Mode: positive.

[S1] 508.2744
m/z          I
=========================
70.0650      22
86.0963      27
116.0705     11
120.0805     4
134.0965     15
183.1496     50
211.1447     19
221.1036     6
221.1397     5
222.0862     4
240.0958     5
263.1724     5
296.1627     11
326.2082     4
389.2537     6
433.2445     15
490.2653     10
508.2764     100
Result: Fragments with one fitting formula: 134.0965 C9H12N+, 120.0805 C8H10N+, 116.0705 C5H10NO2+, 86.0963 C5H12N+, 70.0650 C4H8N+. RT 324 s.

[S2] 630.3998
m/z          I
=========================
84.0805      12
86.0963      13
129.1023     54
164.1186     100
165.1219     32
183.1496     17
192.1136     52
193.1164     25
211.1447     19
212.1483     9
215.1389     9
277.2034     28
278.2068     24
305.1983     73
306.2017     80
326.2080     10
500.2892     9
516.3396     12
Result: Fragments with one fitting formula: 129.1023 C6H13N2O+, 86.0963 C5H12N+, 84.0805 C5H10N+. RT 325 s.

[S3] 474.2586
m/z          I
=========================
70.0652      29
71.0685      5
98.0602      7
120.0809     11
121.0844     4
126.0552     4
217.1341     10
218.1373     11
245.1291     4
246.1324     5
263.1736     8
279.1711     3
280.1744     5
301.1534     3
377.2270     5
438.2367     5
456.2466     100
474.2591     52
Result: Mass differences fit H2O to 456.2466. Fragments with one fitting formula: 120.0809 C8H10N+, 98.0602 C5H8NO+, 70.0652 C4H8N+. RT 338 s.

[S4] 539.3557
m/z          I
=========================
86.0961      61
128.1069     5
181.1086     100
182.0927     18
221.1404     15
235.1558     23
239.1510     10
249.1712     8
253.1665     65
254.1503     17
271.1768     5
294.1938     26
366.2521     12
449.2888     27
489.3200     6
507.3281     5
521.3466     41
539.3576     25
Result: Fragments with one fitting formula: 128.1069 C7H14NO+, 86.0961 C5H12N+. RT 325 s.

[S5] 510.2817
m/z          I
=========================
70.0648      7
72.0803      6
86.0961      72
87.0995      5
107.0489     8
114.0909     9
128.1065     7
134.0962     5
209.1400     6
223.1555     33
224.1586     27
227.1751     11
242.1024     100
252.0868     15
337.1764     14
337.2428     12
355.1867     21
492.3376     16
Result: Fragments with one fitting formula: 134.0962 C9H12N+, 86.0961 C5H12N+, 72.0803 C4H10N+, 70.0648 C4H8N+. RT 329 s.

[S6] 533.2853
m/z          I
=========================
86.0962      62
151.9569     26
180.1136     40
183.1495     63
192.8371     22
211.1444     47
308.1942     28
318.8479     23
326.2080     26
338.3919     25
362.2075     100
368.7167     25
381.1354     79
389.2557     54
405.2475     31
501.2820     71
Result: Ion formula probably C24H42KN6O5+. Another ion of the same compound would help confirm this. Estimated probability 0.71. RT 323 s.
Peak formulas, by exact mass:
  86.0962 = C5H12N+
  180.1136 = C9H14N3O+
  183.1495 = C10H19N2O+
  211.1444 = C11H19N2O2+
  308.1942 = C11H26N5O5+
  362.2075 = C19H28N3O4+
  405.2475 = C16H38KN4O5+

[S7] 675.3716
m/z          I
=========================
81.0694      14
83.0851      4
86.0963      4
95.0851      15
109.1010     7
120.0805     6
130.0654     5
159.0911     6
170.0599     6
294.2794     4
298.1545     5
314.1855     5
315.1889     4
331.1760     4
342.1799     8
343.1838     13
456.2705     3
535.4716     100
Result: Fragments with one fitting formula: 159.0911 C10H11N2+, 120.0805 C8H10N+, 109.1010 C8H13+, 95.0851 C7H11+, 81.0694 C6H9+. RT 343 s.

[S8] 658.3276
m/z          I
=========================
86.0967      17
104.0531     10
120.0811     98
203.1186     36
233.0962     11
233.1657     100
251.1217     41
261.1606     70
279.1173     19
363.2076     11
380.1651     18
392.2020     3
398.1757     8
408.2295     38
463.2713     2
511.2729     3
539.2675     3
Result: C33H48N5O7S+; most likely C33H47N5O7S as [M+H]+. No structure assigned. Estimated probability 0.81. RT 346 s.
Peak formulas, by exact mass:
  86.0967 = C5H12N+
  104.0531 = C4H10NS+
  120.0811 = C8H10N+
  203.1186 = C12H15N2O+
  233.1657 = C14H21N2O+
  251.1217 = C13H19N2OS+
  261.1606 = C15H21N2O2+
Possible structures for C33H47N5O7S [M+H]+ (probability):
  CSCCC(NC(=O)C(Cc1ccccc1)NC(=O)C(N)CC(C)C)C(=O)NC(Cc1ccccc1)C(=O)NC(C(=O)O)C(C)O (in silico), p=0.08
  CSCCC(NC(=O)C(N)Cc1ccccc1)C(=O)NC(C(=O)NC(Cc1ccccc1)C(=O)NC(CC(C)C)C(=O)O)C(C)O (in silico), p=0.03
  none of these, p=0.89

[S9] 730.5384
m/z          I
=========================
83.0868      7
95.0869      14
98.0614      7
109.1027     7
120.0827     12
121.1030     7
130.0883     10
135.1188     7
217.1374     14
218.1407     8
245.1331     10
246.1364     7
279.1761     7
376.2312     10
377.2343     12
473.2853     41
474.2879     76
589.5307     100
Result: Ion formula probably C40H77NO8P+. This spectrum alone may not be enough to confirm it. Much of the strong signal is not assigned to this ion. RT 351 s.

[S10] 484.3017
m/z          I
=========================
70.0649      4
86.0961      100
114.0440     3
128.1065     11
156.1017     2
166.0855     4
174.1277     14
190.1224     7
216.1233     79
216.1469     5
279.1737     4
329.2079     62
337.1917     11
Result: Fragments with one fitting formula: 174.1277 C12H16N+, 86.0961 C5H12N+. Candidate ion formulas, none certain: C24H42N3O7+ 0.12. RT 351 s.

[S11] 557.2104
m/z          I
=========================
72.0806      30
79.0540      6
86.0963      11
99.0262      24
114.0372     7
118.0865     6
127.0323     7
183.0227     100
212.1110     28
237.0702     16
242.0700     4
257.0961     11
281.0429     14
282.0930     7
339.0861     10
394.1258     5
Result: Fragments with one fitting formula: 118.0865 C5H12NO2+, 86.0963 C5H12N+, 79.0540 C6H7+, 72.0806 C4H10N+. RT 345 s.

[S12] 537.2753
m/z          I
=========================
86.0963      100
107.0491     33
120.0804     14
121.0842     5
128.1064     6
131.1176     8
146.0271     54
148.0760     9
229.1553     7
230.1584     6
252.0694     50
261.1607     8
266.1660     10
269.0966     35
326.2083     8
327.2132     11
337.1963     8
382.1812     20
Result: Fragments with one fitting formula: 120.0804 C8H10N+, 107.0491 C7H7O+, 86.0963 C5H12N+. Candidate ion formulas, none certain: C26H41N4O6S+ 0.09. RT 338 s.

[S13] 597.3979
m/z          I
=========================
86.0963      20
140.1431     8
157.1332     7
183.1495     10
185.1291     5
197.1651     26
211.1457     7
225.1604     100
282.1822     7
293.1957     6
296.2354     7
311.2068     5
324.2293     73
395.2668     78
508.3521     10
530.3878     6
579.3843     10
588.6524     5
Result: Ion formula probably C29H53N6O7+. Estimated probability 0.73. RT 344 s.
Peak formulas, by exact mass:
  86.0963 = C5H12N+
  140.1431 = C9H18N+
  157.1332 = C8H17N2O+
  183.1495 = C10H19N2O+
  185.1291 = C9H17N2O2+
  197.1651 = C11H21N2O+
  225.1604 = C12H21N2O2+
  282.1822 = C14H24N3O3+
  293.1957 = C14H29O6+
  579.3843 = C29H51N6O6+
Possible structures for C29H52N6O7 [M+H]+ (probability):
  CCC(CC)NC(=O)NC(C(=O)NC(CC(=O)N1CCCC1)C(=O)NC(CC(=O)O)C(=O)NCCC(C)C)C(C)(C)C, p=0.06
  CCC(CC)NC(=O)NC(C(=O)NC(CC(=O)N1CCCC1)C(=O)NC(CC(=O)O)C(=O)NCC(C)(C)C)C(C)(C)C, p=0.04
  CCC(C)C(NC(=O)C1CCCN1)C(=O)NC(CC(C)C)C(=O)NC(CC(C)C)C(=O)NC(C)C(=O)NC(C)C(=O)O (in silico), p=0.04
  none of these, p=0.86

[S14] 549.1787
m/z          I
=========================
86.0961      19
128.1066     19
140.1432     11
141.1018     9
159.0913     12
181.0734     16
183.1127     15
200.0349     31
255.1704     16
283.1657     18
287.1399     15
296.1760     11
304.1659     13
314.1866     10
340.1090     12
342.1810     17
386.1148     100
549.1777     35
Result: Ion formula probably C26H30N4NaO6S+. Another ion of the same compound would help confirm this. Estimated probability 0.83. RT 341 s.
Peak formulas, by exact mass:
  86.0961 = C5H12N+
  128.1066 = C7H14NO+
  140.1432 = C9H18N+
  141.1018 = C7H13N2O+
  159.0913 = C10H11N2+
  181.0734 = C10H10N2Na+
  183.1127 = C9H15N2O2+
  255.1704 = C13H23N2O3+
  342.1810 = C19H24N3O3+
  549.1777 = C26H30N4NaO6S+ (precursor)

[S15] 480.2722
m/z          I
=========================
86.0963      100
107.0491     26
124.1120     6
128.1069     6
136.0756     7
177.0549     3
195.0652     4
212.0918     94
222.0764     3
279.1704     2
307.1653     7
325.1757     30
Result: Ion formula probably C24H43KNO6+. Another ion of the same compound would help confirm this. Estimated probability 0.57. RT 325 s.
Peak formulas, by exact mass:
  86.0963 = C5H12N+
  107.0491 = C7H7O+
  124.1120 = C8H14N+
  128.1069 = C7H14NO+
  136.0756 = C8H10NO+
  212.0918 = C10H14NO4+

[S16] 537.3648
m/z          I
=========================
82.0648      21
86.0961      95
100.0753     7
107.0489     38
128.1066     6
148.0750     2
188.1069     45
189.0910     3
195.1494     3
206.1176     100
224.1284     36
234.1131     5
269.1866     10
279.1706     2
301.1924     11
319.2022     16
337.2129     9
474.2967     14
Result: Fragments with one fitting formula: 86.0961 C5H12N+, 82.0648 C5H8N+. Candidate ion formulas, none certain: C28H49N4O6+ 0.11. RT 354 s.

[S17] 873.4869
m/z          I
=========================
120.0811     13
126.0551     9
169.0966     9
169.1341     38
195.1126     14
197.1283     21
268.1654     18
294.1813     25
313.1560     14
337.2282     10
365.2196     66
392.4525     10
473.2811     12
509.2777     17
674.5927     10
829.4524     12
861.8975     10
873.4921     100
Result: Fragments with one fitting formula: 169.1341 C9H17N2O+, 126.0551 C6H8NO2+, 120.0811 C8H10N+. RT 357 s.

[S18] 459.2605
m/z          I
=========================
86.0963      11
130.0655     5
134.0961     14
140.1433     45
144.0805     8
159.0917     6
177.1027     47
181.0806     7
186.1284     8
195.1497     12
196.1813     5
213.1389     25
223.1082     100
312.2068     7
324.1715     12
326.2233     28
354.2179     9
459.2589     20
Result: Fragments with one fitting formula: 159.0917 C10H11N2+, 144.0805 C10H10N+, 140.1433 C9H18N+, 134.0961 C9H12N+, 130.0655 C9H8N+, 86.0963 C5H12N+. Candidate ion formulas, none certain: C24H35N4O5+ 0.17. RT 341 s.

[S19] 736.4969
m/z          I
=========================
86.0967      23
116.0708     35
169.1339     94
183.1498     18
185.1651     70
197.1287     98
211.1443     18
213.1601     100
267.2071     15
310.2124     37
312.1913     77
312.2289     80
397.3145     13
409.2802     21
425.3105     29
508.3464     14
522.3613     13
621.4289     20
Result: Fragments with one fitting formula: 169.1339 C9H17N2O+, 116.0708 C5H10NO2+, 86.0967 C5H12N+. RT 335 s.

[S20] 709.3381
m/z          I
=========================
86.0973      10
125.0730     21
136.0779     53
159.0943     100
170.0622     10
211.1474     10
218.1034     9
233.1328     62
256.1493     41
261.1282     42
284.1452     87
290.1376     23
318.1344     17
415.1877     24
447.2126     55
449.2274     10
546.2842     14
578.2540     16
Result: Ion formula probably C36H49N6O7S+. Estimated probability 0.63. RT 352 s.
Peak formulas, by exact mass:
  86.0973 = C5H12N+
  159.0943 = C7H15N2S+
  211.1474 = C16H19+
  218.1034 = C10H12N5O+
  261.1282 = C19H17O+
  284.1452 = C9H22N3O7+

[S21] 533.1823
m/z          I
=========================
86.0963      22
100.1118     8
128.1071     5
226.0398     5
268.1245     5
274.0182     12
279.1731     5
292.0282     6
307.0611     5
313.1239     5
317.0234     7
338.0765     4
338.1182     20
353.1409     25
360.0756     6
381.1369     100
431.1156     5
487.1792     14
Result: Fragments with one fitting formula: 100.1118 C6H14N+, 86.0963 C5H12N+. RT 353 s.

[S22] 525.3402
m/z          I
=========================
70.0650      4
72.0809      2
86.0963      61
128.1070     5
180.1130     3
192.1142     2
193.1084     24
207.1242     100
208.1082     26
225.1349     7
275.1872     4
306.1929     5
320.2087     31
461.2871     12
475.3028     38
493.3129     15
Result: Mass differences fit CH4O to 493.3129. Fragments with one fitting formula: 128.1070 C7H14NO+, 86.0963 C5H12N+. RT 342 s.

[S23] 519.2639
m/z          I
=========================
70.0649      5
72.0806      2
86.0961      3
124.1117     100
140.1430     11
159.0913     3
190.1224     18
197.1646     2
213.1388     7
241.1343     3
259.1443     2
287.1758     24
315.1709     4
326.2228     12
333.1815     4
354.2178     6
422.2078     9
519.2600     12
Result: Fragments with one fitting formula: 140.1430 C9H18N+, 124.1117 C8H14N+, 70.0649 C4H8N+. RT 324 s.

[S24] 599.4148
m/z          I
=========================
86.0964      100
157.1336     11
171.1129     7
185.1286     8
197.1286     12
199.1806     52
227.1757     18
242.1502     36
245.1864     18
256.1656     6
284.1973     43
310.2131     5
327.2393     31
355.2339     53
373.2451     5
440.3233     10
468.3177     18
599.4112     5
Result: Fragments with one fitting formula: 171.1129 C8H15N2O2+, 157.1336 C8H17N2O+, 86.0964 C5H12N+. Candidate ion formulas, none certain: C29H55N6O7+ 0.10. RT 322 s.

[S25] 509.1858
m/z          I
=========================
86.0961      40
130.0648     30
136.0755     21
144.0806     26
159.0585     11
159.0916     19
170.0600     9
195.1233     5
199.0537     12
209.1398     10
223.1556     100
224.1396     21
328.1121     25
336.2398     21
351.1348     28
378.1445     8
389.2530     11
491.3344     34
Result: Ion formula probably C26H29N4O5S+. Another ion of the same compound would help confirm this. Estimated probability 0.52. RT 341 s.
Peak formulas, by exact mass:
  86.0961 = C5H12N+
  130.0648 = C9H8N+
  136.0755 = C8H10NO+
  144.0806 = C10H10N+
  159.0585 = C6H11N2OS+
  159.0916 = C10H11N2+
  209.1398 = C10H17N4O+
  223.1556 = C11H19N4O+
  224.1396 = C11H18N3O2+
  351.1348 = C20H19N2O4+
  378.1445 = C21H20N3O4+

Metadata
Organism: Burkholderia
Instrument: Orbitrap ID-X
Preparation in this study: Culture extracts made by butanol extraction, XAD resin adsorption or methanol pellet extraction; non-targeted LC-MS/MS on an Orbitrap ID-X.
Method: Orbitrap ID-X LC-MS/MS
Extract: butanol
Medium: M20
Dataset: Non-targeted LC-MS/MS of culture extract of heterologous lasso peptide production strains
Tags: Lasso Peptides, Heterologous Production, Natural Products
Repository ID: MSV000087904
